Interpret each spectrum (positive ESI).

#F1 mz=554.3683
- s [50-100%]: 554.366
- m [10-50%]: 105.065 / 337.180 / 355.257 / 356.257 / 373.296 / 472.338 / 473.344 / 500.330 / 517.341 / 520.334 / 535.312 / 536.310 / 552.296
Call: Low-mass fragments fit 105.065 C3H9N2O2+. Eluted at 18.2 min.

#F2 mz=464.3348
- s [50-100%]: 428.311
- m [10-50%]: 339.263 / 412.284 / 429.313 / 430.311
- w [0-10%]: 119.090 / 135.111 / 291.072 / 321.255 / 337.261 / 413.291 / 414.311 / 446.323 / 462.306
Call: Ion formula probably C27H46NO5+. Eluted at 17.9 min.

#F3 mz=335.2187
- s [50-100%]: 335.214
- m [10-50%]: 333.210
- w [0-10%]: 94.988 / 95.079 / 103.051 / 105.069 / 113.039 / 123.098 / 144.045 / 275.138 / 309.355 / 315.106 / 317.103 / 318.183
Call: Low-mass fragments fit 113.039 C9H5+. Eluted at 17.7 min.

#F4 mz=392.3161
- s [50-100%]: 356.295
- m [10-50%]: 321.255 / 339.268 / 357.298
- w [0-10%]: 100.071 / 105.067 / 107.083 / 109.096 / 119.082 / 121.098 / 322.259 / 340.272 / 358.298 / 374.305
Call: Neutral losses: 2 H2O to 356.295. Ion formula probably C24H42NO3+. This ion alone may not settle the call. Eluted at 17.7 min.

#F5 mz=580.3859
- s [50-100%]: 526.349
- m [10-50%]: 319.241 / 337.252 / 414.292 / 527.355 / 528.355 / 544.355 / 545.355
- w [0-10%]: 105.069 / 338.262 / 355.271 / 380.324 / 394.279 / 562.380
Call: Ion formula probably C32H54NO8+. Eluted at 18.0 min.

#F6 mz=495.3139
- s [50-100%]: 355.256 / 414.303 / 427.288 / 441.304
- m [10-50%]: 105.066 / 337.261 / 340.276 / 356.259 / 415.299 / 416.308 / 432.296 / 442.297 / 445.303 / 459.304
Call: Low-mass fragments fit 105.066 C3H9N2O2+. Eluted at 18.0 min.

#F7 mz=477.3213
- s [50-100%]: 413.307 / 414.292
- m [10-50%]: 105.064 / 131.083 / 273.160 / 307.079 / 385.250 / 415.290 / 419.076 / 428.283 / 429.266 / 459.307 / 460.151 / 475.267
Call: Neutral losses: CH2O2 + H2O to 413.307. Peaks explained: 429.266 C26H37O5+, 413.307 C27H41O3+. Ion formula probably C28H45O6+. Much of the strong signal is not assigned to this ion. Eluted at 18.0 min.

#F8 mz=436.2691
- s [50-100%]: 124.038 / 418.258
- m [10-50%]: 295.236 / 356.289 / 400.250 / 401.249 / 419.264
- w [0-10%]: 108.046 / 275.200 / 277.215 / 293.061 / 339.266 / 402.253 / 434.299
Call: Neutral losses: H2O to 418.258, 2 H2O to 400.250. Eluted at 17.7 min.

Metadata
Organism or sample type: Niallia circulans
MS platform: micrOTOF-Q II
Preparation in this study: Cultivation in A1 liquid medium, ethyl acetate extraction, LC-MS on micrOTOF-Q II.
Medium: A1 liquid medium
Material: culture extract
Extract: ethyl acetate
Project: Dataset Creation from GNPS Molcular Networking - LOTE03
Tags: Marine, Bacteria
